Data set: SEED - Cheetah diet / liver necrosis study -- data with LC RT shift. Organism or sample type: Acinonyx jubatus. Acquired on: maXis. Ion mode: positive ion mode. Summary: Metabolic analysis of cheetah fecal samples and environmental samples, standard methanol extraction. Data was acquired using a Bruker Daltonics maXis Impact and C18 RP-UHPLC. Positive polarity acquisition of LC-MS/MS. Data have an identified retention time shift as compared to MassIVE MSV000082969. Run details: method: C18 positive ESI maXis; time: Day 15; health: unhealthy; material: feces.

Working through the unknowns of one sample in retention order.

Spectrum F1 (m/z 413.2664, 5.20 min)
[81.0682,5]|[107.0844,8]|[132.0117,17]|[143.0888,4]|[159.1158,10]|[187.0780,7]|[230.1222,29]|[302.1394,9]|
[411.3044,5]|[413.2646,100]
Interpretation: Best ion formula, uncertain: C24H38NaO4+. A better scan would help confirm this.

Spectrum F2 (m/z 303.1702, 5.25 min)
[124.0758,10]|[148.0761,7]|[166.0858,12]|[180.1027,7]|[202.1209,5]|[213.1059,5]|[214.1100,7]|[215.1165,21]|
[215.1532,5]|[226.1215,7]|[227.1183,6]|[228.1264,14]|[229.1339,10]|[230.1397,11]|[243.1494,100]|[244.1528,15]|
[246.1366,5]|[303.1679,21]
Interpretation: Tentatively CCC1=C(C)C(=O)NC1=Cc1[nH]c(C)c(CCC(=O)O)c1C or a related isomer (C17H22N2O3, [M+H]+). Class: Tetrapyrroles and derivatives.
Peak formulas, by exact mass: m/z 124.0758 C7H10NO+ | m/z 148.0761 C9H10NO+ | m/z 166.0858 C9H12NO2+ | m/z 180.1027 C10H14NO2+ | m/z 227.1183 C14H15N2O+ loss of C3H8O2 | m/z 228.1264 C14H16N2O+• | m/z 229.1339 C14H17N2O+ loss of C3H6O2 | m/z 243.1494 C15H19N2O+ loss of C2H4O2 | m/z 303.1679 C17H23N2O3+ (precursor)
Structure candidates for C17H22N2O3 [M+H]+, most likely first: 20% CCC1=C(C)C(=O)NC1=Cc1[nH]c(C)c(CCC(=O)O)c1C | 4% CCC1=C(CC)C(=Cc2[nH]cc(CCC(=O)O)c2C)NC1=O | 3% CCC1=C(C)C(=O)NC1=Cc1cc(C)c(CCCC(=O)O)[nH]1 | 73% not listed

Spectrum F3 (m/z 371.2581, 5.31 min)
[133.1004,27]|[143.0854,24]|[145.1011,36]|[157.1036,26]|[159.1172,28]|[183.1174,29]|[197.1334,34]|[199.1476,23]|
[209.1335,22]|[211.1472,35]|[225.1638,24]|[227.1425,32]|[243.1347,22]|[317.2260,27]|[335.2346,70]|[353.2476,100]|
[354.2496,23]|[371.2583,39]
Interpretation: C24H35O3+; most likely C24H38O5 as [M+H-2H2O]+. No structure assigned. Class: Steroids and steroid derivatives.
Peak formulas, by exact mass: m/z 133.1004 C10H13+ | m/z 143.0854 C11H11+ | m/z 145.1011 C11H13+ | m/z 159.1172 C12H15+ | m/z 183.1174 C14H15+ | m/z 197.1334 C15H17+ | m/z 199.1476 C15H19+ | m/z 209.1335 C16H17+ | m/z 211.1472 C16H19+ | m/z 225.1638 C17H21+ | m/z 227.1425 C16H19O+ | m/z 317.2260 C24H29+ loss of 3 H2O | m/z 353.2476 C24H33O2+ loss of H2O | m/z 371.2583 C24H35O3+ (precursor)
Structure candidates for C24H38O5 [M+H-2H2O]+, most likely first: 12% CC(CCC(=O)O)C1CCC2C3C(=CC(O)C12C)C1(C)CCC(O)CC1CC3O | 10% CC(CCC(=O)O)C1CCC2C3C(=O)C(O)C4CC(O)CCC4(C)C3CCC12C | 3% CC(CCC(=O)O)C1CCC2C3C(O)C=C4CC(O)CCC4(C)C3C(O)CC12C | 75% not listed

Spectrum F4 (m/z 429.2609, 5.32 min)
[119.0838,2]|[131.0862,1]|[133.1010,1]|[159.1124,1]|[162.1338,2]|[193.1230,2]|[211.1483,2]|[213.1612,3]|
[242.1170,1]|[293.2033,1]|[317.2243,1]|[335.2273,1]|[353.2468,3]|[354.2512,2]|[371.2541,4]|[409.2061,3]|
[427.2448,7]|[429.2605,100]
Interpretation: Composition C24H38NaO5+; not identified further.
Peak formulas, by exact mass: m/z 131.0862 C10H11+ | m/z 133.1010 C10H13+ | m/z 193.1230 C12H17O2+ | m/z 211.1483 C16H19+ | m/z 371.2541 C22H36NaO3+ loss of C2H2O2 | m/z 429.2605 C24H38NaO5+ (precursor)

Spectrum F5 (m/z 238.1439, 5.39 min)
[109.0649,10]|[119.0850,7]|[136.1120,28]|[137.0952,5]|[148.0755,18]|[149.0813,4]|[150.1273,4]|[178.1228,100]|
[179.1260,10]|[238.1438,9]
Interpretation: C13H20NO3+; most likely C13H19NO3 as [M+H]+. No structure assigned.
Peak formulas, by exact mass: m/z 109.0649 C7H9O+ | m/z 119.0850 C9H11+ | m/z 136.1120 C9H14N+ | m/z 137.0952 C9H13O+ | m/z 148.0755 C9H10NO+ loss of C4H10O2 | m/z 150.1273 C10H16N+ loss of C3H4O3 | m/z 178.1228 C11H16NO+ loss of C2H4O2 | m/z 238.1438 C13H20NO3+ (precursor)

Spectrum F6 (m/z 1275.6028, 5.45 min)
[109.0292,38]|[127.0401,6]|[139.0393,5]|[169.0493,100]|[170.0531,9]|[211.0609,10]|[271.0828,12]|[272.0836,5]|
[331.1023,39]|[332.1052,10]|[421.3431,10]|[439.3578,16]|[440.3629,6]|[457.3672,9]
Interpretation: Likely Soyasaponin Af, CC(=O)OCC1OC(OC2C(O)COC(OC3C(O)C(C)(C)CC4C5=CCC6C7(C)CCC(OC8OC(C(=O)O)C(O)C(O)C8OC8OC(CO)C(O)C(O)C8O)C(C)(CO)C7CCC6(C)C5(C)CCC43C)C2O)C(OC(C)=O)C(OC(C)=O)C1OC(C)=O or a close isomer (C61H94O28, [M+H]+). Class: Organooxygen compounds.
Peak formulas, by exact mass: m/z 109.0292 C6H5O2+ | m/z 139.0393 C7H7O3+ | m/z 169.0493 C8H9O4+ | m/z 211.0609 C10H11O5+ | m/z 331.1023 C14H19O9+ | m/z 439.3578 C30H47O2+ | m/z 457.3672 C30H49O3+
Structure candidates for C61H94O28 [M+H]+, most likely first: 78% Soyasaponin Af, CC(=O)OCC1OC(OC2C(O)COC(OC3C(O)C(C)(C)CC4C5=CCC6C7(C)CCC(OC8OC(C(=O)O)C(O)C(O)C8OC8OC(CO)C(O)C(O)C8O)C(C)(CO)C7CCC6(C)C5(C)CCC43C)C2O)C(OC(C)=O)C(OC(C)=O)C1OC(C)=O | 22% not listed

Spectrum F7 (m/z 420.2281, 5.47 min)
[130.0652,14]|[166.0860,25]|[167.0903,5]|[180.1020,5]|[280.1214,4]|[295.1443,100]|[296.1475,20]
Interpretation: Best ion formula, uncertain: C25H30N3O3+.
Peak formulas, by exact mass: m/z 130.0652 C9H8N+ | m/z 166.0860 C9H12NO2+ | m/z 180.1020 C10H14NO2+ | m/z 295.1443 C18H19N2O2+

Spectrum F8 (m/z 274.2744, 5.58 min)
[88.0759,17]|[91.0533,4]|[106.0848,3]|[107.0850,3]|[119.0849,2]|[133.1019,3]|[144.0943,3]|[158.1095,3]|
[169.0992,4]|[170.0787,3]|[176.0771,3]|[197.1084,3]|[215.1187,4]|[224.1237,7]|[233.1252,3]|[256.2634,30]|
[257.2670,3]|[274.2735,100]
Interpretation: Composition C16H36NO2+; not identified further.
Peak formulas, by exact mass: m/z 88.0759 C4H10NO+ | m/z 107.0850 C8H11+ | m/z 256.2634 C16H34NO+ loss of H2O | m/z 274.2735 C16H36NO2+ (precursor)
Structure candidates, most likely first: 30% Palmitic acid, CCCCCCCCCCCCCCCC(=O)O as [M+NH4]+ | 15% Lauryldiethanolamine, CCCCCCCCCCCCN(CCO)CCO as [M+H]+ | 55% not listed

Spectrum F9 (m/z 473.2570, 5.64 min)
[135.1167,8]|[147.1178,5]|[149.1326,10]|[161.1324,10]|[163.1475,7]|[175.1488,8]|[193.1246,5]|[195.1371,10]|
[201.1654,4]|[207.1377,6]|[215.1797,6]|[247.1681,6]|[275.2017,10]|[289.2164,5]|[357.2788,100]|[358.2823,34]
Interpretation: Composition C24H41O7S+; not identified further.

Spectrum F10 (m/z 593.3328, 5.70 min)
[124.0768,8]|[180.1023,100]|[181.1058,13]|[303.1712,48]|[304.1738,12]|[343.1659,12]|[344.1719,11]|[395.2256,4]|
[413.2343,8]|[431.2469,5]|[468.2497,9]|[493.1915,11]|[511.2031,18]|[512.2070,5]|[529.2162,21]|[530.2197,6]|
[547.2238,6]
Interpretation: [M+H]+ of C33H44N4O6; best candidate, uncertain: Urobilinogen, CCC1=C(C)C(Cc2[nH]c(Cc3[nH]c(CC4NC(=O)C(C)=C4CC)c(C)c3CCC(=O)O)c(CCC(=O)O)c2C)NC1=O. Class: Tetrapyrroles and derivatives.
Peak formulas, by exact mass: m/z 180.1023 C10H14NO2+ | m/z 303.1712 C17H23N2O3+ | m/z 343.1659 C19H23N2O4+ | m/z 344.1719 C19H24N2O4+• | m/z 413.2343 C26H29N4O+ | m/z 431.2469 C31H31N2+ | m/z 468.2497 C26H34N3O5+
Structure candidates for C33H44N4O6 [M+H]+, most likely first: 61% Urobilinogen, CCC1=C(C)C(Cc2[nH]c(Cc3[nH]c(CC4NC(=O)C(C)=C4CC)c(C)c3CCC(=O)O)c(CCC(=O)O)c2C)NC1=O | 6% CCC1=C(C)C(Cc2[nH]c(Cc3[nH]c(CC4NC(=O)C(CC)=C4C)c(C)c3CCC(=O)O)c(CCC(=O)O)c2C)NC1=O | 33% not listed

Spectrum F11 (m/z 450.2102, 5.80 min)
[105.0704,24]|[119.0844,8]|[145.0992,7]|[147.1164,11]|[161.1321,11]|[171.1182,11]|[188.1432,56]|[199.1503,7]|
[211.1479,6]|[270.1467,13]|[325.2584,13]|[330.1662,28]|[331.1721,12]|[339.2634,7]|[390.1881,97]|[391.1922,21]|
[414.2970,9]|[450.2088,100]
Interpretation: Best ion formula, uncertain: C21H33NNaO8+.
Peak formulas, by exact mass: m/z 105.0704 C8H9+ | m/z 147.1164 C11H15+ | m/z 161.1321 C12H17+ | m/z 188.1432 C13H18N+ | m/z 211.1479 C16H19+ | m/z 270.1467 C15H21NNaO2+ | m/z 330.1662 C17H25NNaO4+ | m/z 390.1881 C19H29NNaO6+ loss of C2H4O2 | m/z 450.2088 C21H33NNaO8+ (precursor)

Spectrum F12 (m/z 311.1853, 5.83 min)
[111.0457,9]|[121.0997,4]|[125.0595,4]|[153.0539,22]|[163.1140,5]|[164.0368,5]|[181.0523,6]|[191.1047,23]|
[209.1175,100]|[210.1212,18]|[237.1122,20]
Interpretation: Best ion formula, uncertain: C17H27O5+. This spectrum alone may not be enough to confirm it.
Peak formulas, by exact mass: m/z 125.0595 C7H9O2+ | m/z 153.0539 C8H9O3+ | m/z 209.1175 C12H17O3+ | m/z 237.1122 C13H17O4+ loss of C4H10O

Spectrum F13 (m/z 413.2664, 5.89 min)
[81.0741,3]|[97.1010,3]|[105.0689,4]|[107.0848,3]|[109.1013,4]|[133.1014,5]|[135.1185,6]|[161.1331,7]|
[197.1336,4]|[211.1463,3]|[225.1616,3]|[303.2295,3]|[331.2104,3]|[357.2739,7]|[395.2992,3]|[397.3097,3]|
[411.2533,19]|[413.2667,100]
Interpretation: Best ion formula, uncertain: C24H38NaO4+.

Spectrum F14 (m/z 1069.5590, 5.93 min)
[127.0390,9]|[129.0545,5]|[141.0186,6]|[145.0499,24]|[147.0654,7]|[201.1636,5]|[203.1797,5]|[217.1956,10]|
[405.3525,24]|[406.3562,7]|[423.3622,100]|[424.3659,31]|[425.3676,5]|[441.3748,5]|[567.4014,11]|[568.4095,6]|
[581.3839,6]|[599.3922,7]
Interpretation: Likely Soyasaponin bg, CC1=C(O)C(=O)CC(OC2CC(C)(C)CC3C4=CCC5C6(C)CCC(OC7OC(C(=O)O)C(O)C(O)C7OC7OC(CO)C(O)C(O)C7OC7OC(C)C(O)C(O)C7O)C(C)(CO)C6CCC5(C)C4(C)CCC23C)O1 or a close isomer (C54H84O21, [M+H]+).
Peak formulas, by exact mass: m/z 127.0390 C6H7O3+ | m/z 129.0545 C6H9O3+ | m/z 141.0186 C6H5O4+ | m/z 145.0499 C6H9O4+ | m/z 147.0654 C6H11O4+ | m/z 201.1636 C15H21+ | m/z 203.1797 C15H23+ | m/z 217.1956 C16H25+ | m/z 405.3525 C30H45+ | m/z 423.3622 C30H47O+ | m/z 441.3748 C30H49O2+ | m/z 599.3922 C36H55O7+
Structure candidates for C54H84O21 [M+H]+, most likely first: 72% Soyasaponin bg, CC1=C(O)C(=O)CC(OC2CC(C)(C)CC3C4=CCC5C6(C)CCC(OC7OC(C(=O)O)C(O)C(O)C7OC7OC(CO)C(O)C(O)C7OC7OC(C)C(O)C(O)C7O)C(C)(CO)C6CCC5(C)C4(C)CCC23C)O1 | 28% not listed

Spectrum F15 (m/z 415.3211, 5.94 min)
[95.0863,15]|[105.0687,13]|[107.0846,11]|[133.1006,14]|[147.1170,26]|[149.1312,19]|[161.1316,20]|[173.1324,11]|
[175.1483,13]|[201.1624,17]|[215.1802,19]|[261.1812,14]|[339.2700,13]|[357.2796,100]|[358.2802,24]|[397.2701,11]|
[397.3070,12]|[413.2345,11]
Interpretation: C27H43O3+; most likely C27H46O5 as [M+H-2H2O]+. No structure assigned. A better scan would help confirm this.
Peak formulas, by exact mass: m/z 95.0863 C7H11+ | m/z 107.0846 C8H11+ | m/z 133.1006 C10H13+ | m/z 147.1170 C11H15+ | m/z 161.1316 C12H17+ | m/z 173.1324 C13H17+ | m/z 175.1483 C13H19+ | m/z 215.1802 C16H23+ | m/z 357.2796 C24H37O2+ loss of C3H6O
Structure candidates for C27H42O3 [M+H]+, most likely first: 18% diosgenin, CC1CCC2(OC1)OC1CC3C4CC=C5CC(O)CCC5(C)C4CCC3(C)C1C2C | 4% CC(CCCC(C)C1CCC2C3=CC=C4CC(O)CCC4(C)C3CCC21C)C(=O)O | 78% not listed
